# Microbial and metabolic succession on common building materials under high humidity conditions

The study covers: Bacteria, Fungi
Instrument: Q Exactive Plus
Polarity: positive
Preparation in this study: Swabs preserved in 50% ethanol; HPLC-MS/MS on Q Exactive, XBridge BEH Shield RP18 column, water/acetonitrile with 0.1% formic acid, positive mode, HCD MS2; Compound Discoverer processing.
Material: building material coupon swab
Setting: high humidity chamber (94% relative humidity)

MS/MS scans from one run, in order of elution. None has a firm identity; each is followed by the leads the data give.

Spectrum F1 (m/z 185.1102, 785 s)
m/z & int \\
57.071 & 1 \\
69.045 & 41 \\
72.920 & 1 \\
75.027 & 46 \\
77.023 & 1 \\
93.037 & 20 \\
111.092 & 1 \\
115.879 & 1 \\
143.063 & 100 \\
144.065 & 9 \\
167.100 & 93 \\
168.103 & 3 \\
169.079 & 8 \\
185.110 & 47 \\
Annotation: Losses from the precursor: H2O to 167.100, C3H6 to 143.063. Small ions: 69.045 C3H5N2+.

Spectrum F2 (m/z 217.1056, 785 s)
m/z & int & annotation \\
58.974 & 4 &  \\
111.044 & 20 & C6H7O2+ (C4H10O3 lost) \\
116.865 & 5 &  \\
155.070 & 35 & C8H11O3+ (C2H6O2 lost) \\
173.081 & 26 & C8H13O4+ (C2H4O lost) \\
215.275 & 5 &  \\
217.105 & 100 & C10H17O5+ (precursor) \\
Annotation: Tentatively Lactone G (AA-DEG), O=C1CCCCC(=O)OCCOCCO1 (C10H16O5, [M+H]+). Estimated probability 0.64.
Chance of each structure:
Lactone G (AA-DEG), O=C1CCCCC(=O)OCCOCCO1 as [M+H]+, p=0.64
bis(2-hydroxyethyl) hexanedioate, O=C(CCCCC(=O)OCCO)OCCO as [M+H-H2O]+, p=0.07
6-[2-(2-hydroxyethoxy)ethoxy]-6-oxohexanoic acid, O=C(O)CCCCC(=O)OCCOCCO as [M+H-H2O]+, p=0.06
other, p=0.23

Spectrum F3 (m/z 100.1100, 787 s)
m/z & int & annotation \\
55.055 & 21 & C4H7+ (C2H7N lost) \\
59.061 & 80 &  \\
72.920 & 13 &  \\
82.922 & 11 &  \\
83.086 & 100 & C6H11+ (NH3 lost) \\
100.112 & 65 & C6H14N+ (precursor) \\
Annotation: Best ion formula, uncertain: C6H14N+. Estimated probability 0.85.

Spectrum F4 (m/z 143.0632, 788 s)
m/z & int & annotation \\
51.905 & 3 &  \\
69.045 & 56 & C3H5N2+ (C3H6S lost) \\
75.027 & 21 & C3H7S+ (C3H4N2 lost) \\
90.026 & 3 &  \\
93.037 & 6 &  \\
143.063 & 100 & C6H11N2S+ (precursor) \\
Annotation: C6H11N2S+; most likely C6H10N2S as [M+H]+. No structure assigned. This scan alone may not settle the call. Estimated probability 0.80.
Chance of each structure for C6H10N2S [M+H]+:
3-imidazol-1-ylpropane-1-thiol, SCCCn1ccnc1, p=0.39
other, p=0.61

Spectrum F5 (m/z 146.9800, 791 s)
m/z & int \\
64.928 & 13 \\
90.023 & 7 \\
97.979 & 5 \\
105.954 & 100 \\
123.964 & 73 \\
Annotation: Likely inorganic or metal-containing ion. Estimated probability 0.80.

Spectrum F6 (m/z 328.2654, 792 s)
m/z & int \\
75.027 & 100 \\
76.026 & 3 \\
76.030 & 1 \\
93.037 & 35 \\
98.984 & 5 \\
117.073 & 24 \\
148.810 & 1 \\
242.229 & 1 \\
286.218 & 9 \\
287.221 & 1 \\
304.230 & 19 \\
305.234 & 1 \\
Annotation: Tentative formulas, best first: C19H38NOS+, score 0.24.

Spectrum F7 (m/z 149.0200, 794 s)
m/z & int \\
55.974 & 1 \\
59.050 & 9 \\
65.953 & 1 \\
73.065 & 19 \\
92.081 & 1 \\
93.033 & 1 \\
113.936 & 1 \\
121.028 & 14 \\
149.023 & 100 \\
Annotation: Composition C8H5O3+; not identified further.

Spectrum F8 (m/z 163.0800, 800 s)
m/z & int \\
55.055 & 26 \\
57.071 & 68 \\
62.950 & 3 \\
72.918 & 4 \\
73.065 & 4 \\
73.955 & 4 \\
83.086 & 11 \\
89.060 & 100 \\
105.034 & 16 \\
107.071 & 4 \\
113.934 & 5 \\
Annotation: Small ions: 89.060 C4H9O2+, 83.086 C6H11+, 57.071 C4H9+, 55.055 C4H7+.

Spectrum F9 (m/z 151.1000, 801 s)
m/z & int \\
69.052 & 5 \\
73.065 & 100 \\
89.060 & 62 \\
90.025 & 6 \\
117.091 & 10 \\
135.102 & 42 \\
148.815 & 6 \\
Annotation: Not annotated.

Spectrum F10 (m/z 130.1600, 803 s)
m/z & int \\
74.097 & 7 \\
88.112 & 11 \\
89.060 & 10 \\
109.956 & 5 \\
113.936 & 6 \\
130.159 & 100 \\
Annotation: Best ion formula, uncertain: C8H20N+.

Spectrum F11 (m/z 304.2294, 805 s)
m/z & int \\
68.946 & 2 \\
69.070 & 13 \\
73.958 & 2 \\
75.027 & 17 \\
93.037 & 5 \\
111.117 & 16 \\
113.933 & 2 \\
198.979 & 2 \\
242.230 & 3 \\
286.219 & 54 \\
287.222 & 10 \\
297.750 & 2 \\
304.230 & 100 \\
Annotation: Losses from the precursor: H2O to 286.219. Small ions: 111.117 C8H15+, 69.070 C5H9+. Tentative formulas, best first: C16H34NO2S+, score 0.38.

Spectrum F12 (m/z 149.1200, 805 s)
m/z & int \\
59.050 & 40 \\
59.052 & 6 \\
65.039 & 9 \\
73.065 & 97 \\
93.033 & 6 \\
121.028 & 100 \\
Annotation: Not annotated.

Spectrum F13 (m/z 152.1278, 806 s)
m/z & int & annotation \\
59.050 & 4 &  \\
72.920 & 1 &  \\
73.065 & 100 & C4H9O+ (C2H9NO2 lost) \\
74.069 & 3 &  \\
89.060 & 58 & C4H9O2+ (C2H9NO lost) \\
117.091 & 19 & C6H13O2+ (H2O + NH3 lost) \\
134.077 & 2 &  \\
135.101 & 40 & C6H15O3+ (NH3 lost) \\
136.105 & 2 &  \\
140.129 & 2 &  \\
Annotation: [M+NH4]+ of C6H14O3, probably 2-(2-Ethoxyethoxy)ethanol, CCOCCOCCO. Estimated probability 0.81.
Chance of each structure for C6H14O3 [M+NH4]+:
2-(2-Ethoxyethoxy)ethanol, CCOCCOCCO, p=0.81
other, p=0.19

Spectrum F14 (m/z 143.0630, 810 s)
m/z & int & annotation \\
62.979 & 5 &  \\
63.911 & 5 &  \\
69.045 & 46 & C3H5N2+ (C3H6S lost) \\
75.027 & 14 & C3H7S+ (C3H4N2 lost) \\
90.023 & 7 &  \\
93.037 & 6 &  \\
143.063 & 100 & C6H11N2S+ (precursor) \\
Annotation: C6H11N2S+; most likely C6H10N2S as [M+H]+. No structure assigned. Likely class: Azoles. Estimated probability 0.85.
Chance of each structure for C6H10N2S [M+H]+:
3-imidazol-1-ylpropane-1-thiol, SCCCn1ccnc1, p=0.48
1-imidazol-1-ylpropane-2-thiol, CC(S)Cn1ccnc1, p=0.03
other, p=0.49

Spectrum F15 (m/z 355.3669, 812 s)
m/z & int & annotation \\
55.055 & 37 & C4H7+ \\
57.070 & 36 & C4H9+ \\
67.055 & 39 & C5H7+ \\
69.070 & 91 & C5H9+ \\
71.086 & 25 & C5H11+ \\
81.070 & 79 & C6H9+ \\
83.086 & 94 & C6H11+ \\
86.060 & 13 & C4H8NO+ \\
93.070 & 17 & C7H9+ \\
95.086 & 77 & C7H11+ \\
97.065 & 17 & C6H9O+ \\
97.101 & 100 & C7H13+ \\
100.076 & 30 & C5H10NO+ \\
107.086 & 41 & C8H11+ \\
109.101 & 52 & C8H13+ \\
111.080 & 32 & C7H11O+ \\
111.117 & 31 & C8H15+ \\
114.091 & 49 & C6H12NO+ \\
121.101 & 51 & C9H13+ \\
123.117 & 16 & C9H15+ \\
125.096 & 25 & C8H13O+ \\
128.107 & 38 & C7H14NO+ \\
135.117 & 70 & C10H15+ \\
139.112 & 27 & C9H15O+ \\
149.133 & 48 & C11H17+ \\
156.138 & 13 & C9H18NO+ (C13H29N lost) \\
163.148 & 43 & C12H19+ (C10H28N2O lost) \\
177.164 & 11 & C13H21+ (C9H26N2O lost) \\
184.169 & 10 & C11H22NO+ (C11H25N lost) \\
212.202 & 10 & C13H26NO+ (C9H21N lost) \\
233.226 & 11 &  \\
249.185 & 14 &  \\
303.304 & 63 &  \\
321.315 & 50 &  \\
338.341 & 78 & C22H44NO+ (NH3 lost) \\
339.345 & 16 &  \\
Annotation: A weak lead: FA 22:1 amide, C22H43NO, [M+NH4]+. Estimated probability 0.60.
